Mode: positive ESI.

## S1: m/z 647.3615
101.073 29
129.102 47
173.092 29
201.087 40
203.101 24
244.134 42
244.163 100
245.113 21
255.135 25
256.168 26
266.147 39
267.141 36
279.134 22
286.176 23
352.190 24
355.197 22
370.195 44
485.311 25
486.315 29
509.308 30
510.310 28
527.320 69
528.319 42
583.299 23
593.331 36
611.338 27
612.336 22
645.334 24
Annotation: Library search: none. No confident formula. Precursor loses 2 H2O to 611.338, 3 H2O to 593.331, C6H10O5 to 485.311. Eluted at 172 s.

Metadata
Study organism: Homo sapiens
Instrument: maXis
Preparation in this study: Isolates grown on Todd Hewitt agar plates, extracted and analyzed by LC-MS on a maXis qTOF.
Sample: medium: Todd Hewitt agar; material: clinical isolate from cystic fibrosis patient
Study: CF Strains Todd Hewitt Agar
Accession: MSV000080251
